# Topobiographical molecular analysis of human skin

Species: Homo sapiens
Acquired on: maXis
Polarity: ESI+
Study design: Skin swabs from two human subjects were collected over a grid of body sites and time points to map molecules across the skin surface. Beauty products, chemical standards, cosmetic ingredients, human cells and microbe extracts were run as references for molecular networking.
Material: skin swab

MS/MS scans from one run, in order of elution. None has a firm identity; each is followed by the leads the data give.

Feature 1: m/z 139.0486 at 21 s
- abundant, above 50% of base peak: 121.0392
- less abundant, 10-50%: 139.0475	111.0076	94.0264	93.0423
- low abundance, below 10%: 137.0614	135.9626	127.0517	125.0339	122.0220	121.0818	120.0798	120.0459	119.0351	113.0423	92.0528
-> Ion formula probably C6H7N2O2+. A better scan would help confirm this. Confidence 0.59.
Annotated peaks: 93.0423 C5H5N2+ loss of CH2O2; 94.0264 C5H4NO+ loss of CH3NO; 121.0392 C6H5N2O+ loss of H2O; 122.0220 C6H4NO2+ loss of NH3; 125.0339 C5H5N2O2+ loss of CH2; 139.0475 C6H7N2O2+ (precursor)
Ranked candidates for C6H6N2O2 [M+H]+: 2-aminonicotinic acid, Nc1ncccc1C(=O)O: 0.10; Urocanic acid, O=C(O)C=Cc1cnc[nH]1: 0.03; none of these: 0.87

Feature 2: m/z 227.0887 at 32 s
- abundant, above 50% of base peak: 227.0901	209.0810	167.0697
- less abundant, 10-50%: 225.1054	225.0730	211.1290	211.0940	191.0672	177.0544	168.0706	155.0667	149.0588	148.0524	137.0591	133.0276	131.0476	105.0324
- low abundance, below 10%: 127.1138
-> C11H15O5+; most likely C11H14O5 as [M+H]+. No structure assigned. A better scan would help confirm this. Confidence 0.77.
Annotated peaks: 105.0324 C7H5O+; 131.0476 C9H7O+ loss of C2H8O4; 133.0276 C8H5O2+ loss of C3H10O3; 137.0591 C8H9O2+ loss of C3H6O3; 149.0588 C9H9O2+ loss of C2H6O3; 167.0697 C9H11O3+ loss of C2H4O2; 177.0544 C10H9O3+ loss of CH6O2; 191.0672 C11H11O3+ loss of 2 H2O; 209.0810 C11H13O4+ loss of H2O; 227.0901 C11H15O5+ (precursor)

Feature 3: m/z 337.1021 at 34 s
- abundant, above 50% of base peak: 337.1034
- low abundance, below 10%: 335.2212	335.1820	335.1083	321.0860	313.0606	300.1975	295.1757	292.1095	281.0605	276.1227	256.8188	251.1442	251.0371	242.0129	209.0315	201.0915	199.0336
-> Ion formula probably C18H18NaO5+. Another ion of the same compound would help confirm this.
